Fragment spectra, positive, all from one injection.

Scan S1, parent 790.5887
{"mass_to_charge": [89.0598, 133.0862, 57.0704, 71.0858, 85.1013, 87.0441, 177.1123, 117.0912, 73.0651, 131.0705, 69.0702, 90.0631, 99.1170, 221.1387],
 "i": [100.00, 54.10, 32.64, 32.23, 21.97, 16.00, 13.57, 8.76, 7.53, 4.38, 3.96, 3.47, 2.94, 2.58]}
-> C39H84NO14+; most likely C39H80O14 as [M+NH4]+. No structure assigned. Estimated probability 0.90. Eluted at 6.0 min.
Ranked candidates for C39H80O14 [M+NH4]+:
CCCCCCCCCCCCCOCCOCCOCCOCCOCCOCCOCCOCCOCCOCCOCCOCCOCCO: 0.26
CC(C)CCCCCCCCCCOCCOCCOCCOCCOCCOCCOCCOCCOCCOCCOCCOCCOCCO: 0.05
other: 0.69
Annotated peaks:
57.0704: C4H9+
71.0858: C5H11+
73.0651: C4H9O+
85.1013: C6H13+
87.0441: C4H7O2+
89.0598: C4H9O2+
117.0912: C6H13O2+
131.0705: C6H11O3+
133.0862: C6H13O3+
177.1123: C8H17O4+

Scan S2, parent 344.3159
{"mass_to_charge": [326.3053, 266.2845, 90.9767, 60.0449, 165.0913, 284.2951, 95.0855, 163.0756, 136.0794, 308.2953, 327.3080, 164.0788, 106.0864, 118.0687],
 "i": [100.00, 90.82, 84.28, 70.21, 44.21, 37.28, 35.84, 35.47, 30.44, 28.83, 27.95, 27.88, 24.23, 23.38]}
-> Probably Cer 20:0;O2, C20H41NO3, as [M+H]+. Estimated probability 0.86. Eluted at 6.0 min.
Annotated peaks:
60.0449: C2H6NO+
95.0855: C7H11+
106.0864: C4H12NO2+
266.2845: C18H36N+ (C2H6O3 lost)
284.2951: C18H38NO+ (C2H4O2 lost)
308.2953: C20H38NO+ (2 H2O lost)
326.3053: C20H40NO2+ (H2O lost)

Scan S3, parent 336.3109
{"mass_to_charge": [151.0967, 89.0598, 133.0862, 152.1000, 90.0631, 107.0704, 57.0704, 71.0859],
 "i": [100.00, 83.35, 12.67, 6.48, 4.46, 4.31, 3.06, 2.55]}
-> [M+NH4]+ of C18H38O4; probably Triethylene Glycol Monododecyl Ether, CCCCCCCCCCCCOCCOCCOCCO or a near isomer. Likely class: Organooxygen compounds. Estimated probability 0.78. Eluted at 6.0 min.
Ranked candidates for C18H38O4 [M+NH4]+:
Triethylene Glycol Monododecyl Ether, CCCCCCCCCCCCOCCOCCOCCO: 0.78
2-[2-(2-dodecan-2-yloxyethoxy)ethoxy]ethanol, CCCCCCCCCCC(C)OCCOCCOCCO: 0.05
2-[2-(2-dodecan-3-yloxyethoxy)ethoxy]ethanol, CCCCCCCCCC(CC)OCCOCCOCCO: 0.04
other: 0.13
Annotated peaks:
107.0704: C4H11O3+
151.0967: C6H15O4+

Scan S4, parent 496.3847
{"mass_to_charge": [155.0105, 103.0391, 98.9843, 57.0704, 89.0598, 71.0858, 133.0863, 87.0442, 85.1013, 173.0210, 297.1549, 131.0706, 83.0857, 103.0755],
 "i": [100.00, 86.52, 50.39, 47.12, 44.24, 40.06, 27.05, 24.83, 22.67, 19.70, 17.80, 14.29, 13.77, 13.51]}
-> C25H54NO8+; most likely C25H50O8 as [M+NH4]+. No structure assigned. Estimated probability 0.80. Eluted at 6.1 min.
Ranked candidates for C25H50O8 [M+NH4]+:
CCCCCCCCCCCCCOCCOCCOCCOCCOCCOCC(=O)O: 0.11
CCCCCCCCCCCCCOC(=O)COCCOCCOCCOCCOCCO (in silico): 0.07
other: 0.82
Annotated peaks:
57.0704: C4H9+
71.0858: C5H11+
83.0857: C6H11+
85.1013: C6H13+
87.0442: C4H7O2+
89.0598: C4H9O2+
103.0391: C4H7O3+
103.0755: C5H11O2+
131.0706: C6H11O3+
133.0863: C6H13O3+
297.1549: C12H25O8+

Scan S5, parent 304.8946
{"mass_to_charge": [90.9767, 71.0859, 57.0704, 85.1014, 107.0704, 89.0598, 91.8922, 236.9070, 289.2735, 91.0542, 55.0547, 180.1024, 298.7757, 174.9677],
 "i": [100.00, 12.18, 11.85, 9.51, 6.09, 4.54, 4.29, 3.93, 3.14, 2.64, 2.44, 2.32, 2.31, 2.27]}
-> Low-mass fragments fit 85.1014 C6H13+, 71.0859 C5H11+, 57.0704 C4H9+. Formula: undetermined. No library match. Eluted at 6.0 min.

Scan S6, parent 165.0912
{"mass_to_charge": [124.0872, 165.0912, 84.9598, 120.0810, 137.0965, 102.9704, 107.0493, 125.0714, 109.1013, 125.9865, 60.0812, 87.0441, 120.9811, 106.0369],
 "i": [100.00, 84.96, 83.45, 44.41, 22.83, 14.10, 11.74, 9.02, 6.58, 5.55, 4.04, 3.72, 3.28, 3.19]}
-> Precursor loses CO to 137.0965. Low-mass fragments fit 137.0965 C9H13O+, 125.0714 C6H9N2O+, 124.0872 C6H10N3+, 120.0810 C8H10N+, 109.1013 C8H13+, 107.0493 C7H7O+. Commonly read as 120.0810 (phenylalanine immonium), though other structures fit. Formula: undetermined. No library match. Eluted at 6.0 min.

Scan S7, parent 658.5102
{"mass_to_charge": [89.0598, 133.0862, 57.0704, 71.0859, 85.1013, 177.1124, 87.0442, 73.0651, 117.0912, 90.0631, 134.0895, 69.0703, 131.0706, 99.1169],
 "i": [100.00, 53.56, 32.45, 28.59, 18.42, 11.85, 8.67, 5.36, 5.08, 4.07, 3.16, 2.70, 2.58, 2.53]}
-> [M+NH4]+ of C33H68O11; a weak lead is C13-Alcohol-10-ethoxylate, CCCCCCCCCCCCCOCCOCCOCCOCCOCCOCCOCCOCCOCCOCCO or something close to it. Likely class: Organooxygen compounds. Estimated probability 0.52. Eluted at 6.0 min.
Ranked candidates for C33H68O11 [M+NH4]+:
C13-Alcohol-10-ethoxylate, CCCCCCCCCCCCCOCCOCCOCCOCCOCCOCCOCCOCCOCCOCCO: 0.38
CC(C)CCCCCCCCCCOCCOCCOCCOCCOCCOCCOCCOCCOCCOCCO: 0.04
other: 0.58
Annotated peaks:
57.0704: C4H9+
71.0859: C5H11+
73.0651: C4H9O+
85.1013: C6H13+
87.0442: C4H7O2+
89.0598: C4H9O2+
117.0912: C6H13O2+
133.0862: C6H13O3+
177.1124: C8H17O4+

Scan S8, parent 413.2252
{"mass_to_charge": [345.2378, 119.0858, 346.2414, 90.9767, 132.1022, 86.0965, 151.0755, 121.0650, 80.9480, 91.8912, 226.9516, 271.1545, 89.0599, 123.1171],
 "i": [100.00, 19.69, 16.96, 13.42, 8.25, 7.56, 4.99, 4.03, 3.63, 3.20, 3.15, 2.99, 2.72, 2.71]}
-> Low-mass fragments fit 132.1022 C6H14NO2+, 119.0858 C9H11+, 86.0965 C5H12N+. Formula: undetermined. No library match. Eluted at 6.0 min.

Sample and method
Organism or sample type: Homo sapiens
Acquired on: Q Exactive
Study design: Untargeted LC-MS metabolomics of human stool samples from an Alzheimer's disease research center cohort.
Material: stool
Project: U19 Stanford ADRC Samples
